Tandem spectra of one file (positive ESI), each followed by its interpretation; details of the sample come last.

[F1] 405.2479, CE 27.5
[67.055,24] C5H7+, [69.034,14] C4H5O+, [69.071,26] C5H9+, [71.050,28] C4H7O+, [79.055,12] C6H7+, [81.070,19] C6H9+, [85.029,38] C4H5O2+, [85.065,12] C5H9O+, [93.070,14] C7H9+, [95.086,23] C7H11+,
[109.101,13] C8H13+, [111.081,13] C7H11O+, [125.096,16] C8H13O+, [225.185,100] C14H25O2+
Assignment: Ion C20H37O8+, likely [M+H]+ of C20H36O8; structure open.

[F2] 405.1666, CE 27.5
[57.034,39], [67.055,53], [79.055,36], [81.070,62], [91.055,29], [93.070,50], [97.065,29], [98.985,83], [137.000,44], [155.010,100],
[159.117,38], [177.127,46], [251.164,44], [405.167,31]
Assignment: Low-mass fragments fit 159.117 C12H15+, 97.065 C6H9O+, 93.070 C7H9+, 91.055 C7H7+, 79.055 C6H7+. Commonly read as 91.055 (benzyl or tropylium), though other structures fit.

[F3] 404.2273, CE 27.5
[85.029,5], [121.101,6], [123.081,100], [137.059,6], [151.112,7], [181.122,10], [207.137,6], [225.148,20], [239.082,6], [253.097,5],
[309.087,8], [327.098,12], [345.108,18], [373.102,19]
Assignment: Low-mass fragments fit 151.112 C10H15O+, 123.081 C8H11O+, 121.101 C9H13+, 85.029 C4H5O2+. Tentative formulas, best first: C19H34NO8+ 0.32.

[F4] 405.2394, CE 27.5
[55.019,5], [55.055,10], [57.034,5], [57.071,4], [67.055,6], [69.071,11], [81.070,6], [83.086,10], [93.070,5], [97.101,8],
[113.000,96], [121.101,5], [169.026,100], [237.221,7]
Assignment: Low-mass fragments fit 97.101 C7H13+, 83.086 C6H11+, 81.070 C6H9+. Tentative formulas, best first: C20H38O6P+ 0.45.

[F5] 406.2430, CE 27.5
[69.034,32] C4H5O+, [70.066,56] C4H8N+, [76.022,30], [81.070,43] C6H9+, [84.045,56] C4H6NO+, [85.029,50] C4H5O2+, [86.097,25] C5H12N+, [95.086,27] C7H11+, [119.086,37] C9H11+, [133.101,31] C10H13+,
[156.084,24], [175.148,53] C13H19+, [191.143,34] C13H19O+, [259.111,100]
Assignment: Tentative composition C19H36NO8+.

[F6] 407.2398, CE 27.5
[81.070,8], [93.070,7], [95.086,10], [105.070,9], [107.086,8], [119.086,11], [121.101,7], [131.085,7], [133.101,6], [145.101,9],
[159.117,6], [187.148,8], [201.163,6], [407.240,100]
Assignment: Low-mass fragments fit 159.117 C12H15+, 145.101 C11H13+, 133.101 C10H13+, 131.085 C10H11+, 121.101 C9H13+, 119.086 C9H11+, 107.086 C8H11+, 105.070 C8H9+, 95.086 C7H11+, 93.070 C7H9+, 81.070 C6H9+.

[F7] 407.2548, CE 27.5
[57.034,4] C3H5O+, [57.071,6] C4H9+, [67.055,3], [71.086,4], [81.071,3], [85.102,2], [95.086,5] C7H11+, [109.101,2], [113.000,89] CH6O4P+, [169.026,100] C4H10O5P+
Assignment: Ion C20H40O6P+, likely [M+H]+ of C20H39O6P; structure open. Likely class: Glycerophospholipids.
Possible structures (probability): CCCCCCCCCCCCCCCC(=O)OCC1COP(=O)(OC)O1 as [M+H]+ (in silico) (16%) | CCCCCCCCCCCCCCCC(=O)OCC(O)COP(=O)(O)OC as [M+H-H2O]+ (9%) | something else (75%)

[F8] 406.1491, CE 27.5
[69.034,4], [85.029,5] C4H5O2+, [198.091,4] C13H12NO+, [216.102,2], [226.086,2], [244.097,100] C14H14NO3+, [245.100,4], [406.144,2]
Assignment: Ion C20H24NO8+, likely [M+H]+ of C20H23NO8; structure open.

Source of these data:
Species named by the depositors: Catalpa ovata
Acquired on: Q Exactive
Data set: Reference metabolome of Catalpa ovata, several tissues, redundant spectra removed
